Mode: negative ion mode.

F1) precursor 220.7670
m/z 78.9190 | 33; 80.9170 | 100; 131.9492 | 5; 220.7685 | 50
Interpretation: Reads as inorganic or metal-containing ion. This scan alone may not settle the call. The spectrum may be mixed. RT = 371 s Energy setting: 77.

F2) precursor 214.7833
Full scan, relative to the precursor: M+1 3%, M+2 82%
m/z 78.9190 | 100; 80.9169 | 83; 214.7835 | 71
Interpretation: Reads as inorganic or metal-containing ion. RT = 371 s Energy setting: 77.

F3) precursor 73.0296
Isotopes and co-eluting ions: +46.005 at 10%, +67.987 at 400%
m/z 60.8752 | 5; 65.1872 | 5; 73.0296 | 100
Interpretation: Tentative composition C3H5O2-. This scan alone may not settle the call. RT = 375 s Energy setting: 77.

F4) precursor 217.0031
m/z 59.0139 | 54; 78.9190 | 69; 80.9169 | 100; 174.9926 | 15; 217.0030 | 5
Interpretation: Not annotated. The spectrum may be mixed. RT = 370 s Energy setting: 77.

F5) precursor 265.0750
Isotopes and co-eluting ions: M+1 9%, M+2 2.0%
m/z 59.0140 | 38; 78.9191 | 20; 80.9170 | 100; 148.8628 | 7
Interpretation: Tentative composition C10H17O6S-. This scan alone may not settle the call. Some main peaks are unassigned, so the spectrum may be mixed. RT = 369 s Energy setting: 77.

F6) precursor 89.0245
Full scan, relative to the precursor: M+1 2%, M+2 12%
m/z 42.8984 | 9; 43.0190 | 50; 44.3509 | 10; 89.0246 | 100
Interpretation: Composition C3H5O3-; not identified further. This scan alone may not settle the call. RT = 373 s Energy setting: 77.
Peaks:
43.0190 C2H3O- loss of CH2O2
89.0246 C3H5O3- precursor

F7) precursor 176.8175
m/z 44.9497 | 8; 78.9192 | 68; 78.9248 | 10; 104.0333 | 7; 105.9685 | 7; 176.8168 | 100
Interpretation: Reads as inorganic or metal-containing ion. RT = 370 s Energy setting: 77.

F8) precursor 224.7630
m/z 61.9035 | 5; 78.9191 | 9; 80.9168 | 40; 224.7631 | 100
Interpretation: Reads as inorganic or metal-containing ion. This scan alone may not settle the call. RT = 369 s Energy setting: 77.

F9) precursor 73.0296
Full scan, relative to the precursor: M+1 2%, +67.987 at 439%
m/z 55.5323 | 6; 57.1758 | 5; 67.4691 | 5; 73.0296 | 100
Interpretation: Composition C3H5O2-; not identified further. This scan alone may not settle the call. RT = 378 s Energy setting: 77.

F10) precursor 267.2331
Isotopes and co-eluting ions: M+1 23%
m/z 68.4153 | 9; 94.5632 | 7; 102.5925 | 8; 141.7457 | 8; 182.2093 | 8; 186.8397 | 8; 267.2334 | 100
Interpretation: Tentative composition C17H31O2-. This scan alone may not settle the call. RT = 376 s Energy setting: 77.

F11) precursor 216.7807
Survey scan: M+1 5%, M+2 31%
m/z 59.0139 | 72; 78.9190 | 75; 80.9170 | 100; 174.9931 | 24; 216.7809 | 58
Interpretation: Reads as inorganic or metal-containing ion. RT = 371 s Energy setting: 77.

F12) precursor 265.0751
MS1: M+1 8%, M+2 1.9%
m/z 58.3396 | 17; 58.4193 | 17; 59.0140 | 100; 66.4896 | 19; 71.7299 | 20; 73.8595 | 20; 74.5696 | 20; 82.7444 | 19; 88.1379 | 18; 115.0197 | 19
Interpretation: Tentative composition C10H17O6S-. This scan alone may not settle the call. Some main peaks are unassigned, so the spectrum may be mixed. RT = 377 s Energy setting: 77.

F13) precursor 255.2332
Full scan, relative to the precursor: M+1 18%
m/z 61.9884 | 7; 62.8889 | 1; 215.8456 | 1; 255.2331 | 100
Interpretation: Tentative composition C16H31O2-. RT = 375 s Energy setting: 77.

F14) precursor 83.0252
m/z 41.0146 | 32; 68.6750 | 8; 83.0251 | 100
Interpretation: Likely formula C3H4N2O ([M-H]-, ion C3H3N2O-). This scan alone may not settle the call. RT = 378 s Energy setting: 77.
Possible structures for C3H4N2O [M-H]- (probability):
0.30 1,3-Dihydroimidazol-2-one, O=c1[nH]cc[nH]1
0.07 Cyanoacetamide, N#CCC(N)=O
0.63 other

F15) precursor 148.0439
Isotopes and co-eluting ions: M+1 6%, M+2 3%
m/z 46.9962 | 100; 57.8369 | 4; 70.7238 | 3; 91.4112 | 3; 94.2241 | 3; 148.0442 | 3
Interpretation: Tentatively Methionine, CSCCC(N)C(=O)O or a related isomer (C5H11NO2S, [M-H]-). This scan alone may not settle the call. RT = 370 s Energy setting: 77.
Possible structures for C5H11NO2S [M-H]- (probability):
0.43 Methionine, CSCCC(N)C(=O)O
0.57 other
Peaks:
46.9962 CH3S-
148.0442 C5H10NO2S- precursor

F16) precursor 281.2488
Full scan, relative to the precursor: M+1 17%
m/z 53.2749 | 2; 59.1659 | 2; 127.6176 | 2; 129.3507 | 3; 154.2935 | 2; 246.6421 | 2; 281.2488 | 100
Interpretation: Composition C18H33O2-; not identified further. This scan alone may not settle the call. RT = 367 s Energy setting: 77.

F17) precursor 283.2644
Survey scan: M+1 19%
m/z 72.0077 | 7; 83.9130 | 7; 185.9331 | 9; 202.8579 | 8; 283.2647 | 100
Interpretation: Composition C18H35O2-; not identified further. RT = 376 s Energy setting: 77.

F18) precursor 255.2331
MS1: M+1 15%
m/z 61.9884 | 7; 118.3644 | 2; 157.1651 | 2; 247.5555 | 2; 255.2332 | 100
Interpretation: Composition C16H31O2-; not identified further. This scan alone may not settle the call. RT = 372 s Energy setting: 77.

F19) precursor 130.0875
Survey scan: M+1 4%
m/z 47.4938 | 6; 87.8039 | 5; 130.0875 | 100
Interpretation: Tentative composition C6H12NO2-. This scan alone may not settle the call. RT = 378 s Energy setting: 77.

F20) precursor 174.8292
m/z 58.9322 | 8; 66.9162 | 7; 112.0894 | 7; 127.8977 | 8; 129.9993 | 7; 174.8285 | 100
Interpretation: Reads as inorganic or metal-containing ion. RT = 374 s Energy setting: 77.

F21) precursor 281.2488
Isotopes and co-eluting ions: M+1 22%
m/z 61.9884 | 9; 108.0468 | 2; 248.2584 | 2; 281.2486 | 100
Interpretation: Tentative composition C18H33O2-. RT = 375 s Energy setting: 77.

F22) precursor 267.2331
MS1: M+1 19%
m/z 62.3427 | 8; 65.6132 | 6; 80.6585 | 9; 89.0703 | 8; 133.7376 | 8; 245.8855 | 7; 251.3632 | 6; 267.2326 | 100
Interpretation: Tentative composition C17H31O2-. This scan alone may not settle the call. RT = 373 s Energy setting: 77.

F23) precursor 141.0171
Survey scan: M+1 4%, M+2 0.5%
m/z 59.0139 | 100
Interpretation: Tentative composition C4H6NaO4-. This ion alone may not settle the call. RT = 372 s Energy setting: 77.
Peaks:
59.0139 C2H3O2- loss of C2H3NaO2

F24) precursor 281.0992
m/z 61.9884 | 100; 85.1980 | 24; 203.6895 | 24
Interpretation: Tentative composition C9H17N2O8-. This scan alone may not settle the call. The spectrum may be mixed. RT = 375 s Energy setting: 77.

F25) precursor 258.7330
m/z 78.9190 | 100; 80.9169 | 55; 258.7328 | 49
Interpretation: Reads as inorganic or metal-containing ion. This scan alone may not settle the call. RT = 369 s Energy setting: 77.

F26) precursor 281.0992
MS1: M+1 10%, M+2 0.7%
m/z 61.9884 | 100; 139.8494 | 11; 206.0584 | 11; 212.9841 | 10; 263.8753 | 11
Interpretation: Tentative composition C9H17N2O8-. RT = 378 s Energy setting: 77.

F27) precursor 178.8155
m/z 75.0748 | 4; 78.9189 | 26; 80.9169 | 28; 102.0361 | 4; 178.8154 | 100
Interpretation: Reads as inorganic or metal-containing ion. RT = 370 s Energy setting: 77.

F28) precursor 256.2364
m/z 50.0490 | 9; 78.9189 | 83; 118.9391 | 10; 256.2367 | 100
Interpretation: Tentative composition C16H31O2-. The selected precursor is its M+1 isotope peak. The spectrum may be mixed. RT = 369 s Energy setting: 77.

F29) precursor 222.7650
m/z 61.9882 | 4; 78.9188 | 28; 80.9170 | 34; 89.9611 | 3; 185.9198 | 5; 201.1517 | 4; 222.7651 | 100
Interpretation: Reads as inorganic or metal-containing ion. This scan alone may not settle the call. RT = 368 s Energy setting: 77.

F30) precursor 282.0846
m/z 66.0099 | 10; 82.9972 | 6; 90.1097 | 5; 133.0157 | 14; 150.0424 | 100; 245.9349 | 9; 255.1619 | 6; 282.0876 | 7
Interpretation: Likely Guanosine, Nc1nc2c(ncn2C2OC(CO)C(O)C2O)c(=O)[nH]1 (C10H13N5O5, [M-H]-). Class: Purine nucleosides. The spectrum may be mixed. RT = 373 s Energy setting: 77.
Possible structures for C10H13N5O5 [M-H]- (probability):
0.81 Guanosine, Nc1nc2c(ncn2C2OC(CO)C(O)C2O)c(=O)[nH]1
0.19 other
Peaks:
150.0424 C5H4N5O-
282.0876 C10H12N5O5- precursor

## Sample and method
Species: Escherichia coli
Instrument: Thermo Orbitrap Exploris 240
Sample: strain: clinical isolate; dose: 4x MIC; material: bacterial cell pellet; time: 0 h
Data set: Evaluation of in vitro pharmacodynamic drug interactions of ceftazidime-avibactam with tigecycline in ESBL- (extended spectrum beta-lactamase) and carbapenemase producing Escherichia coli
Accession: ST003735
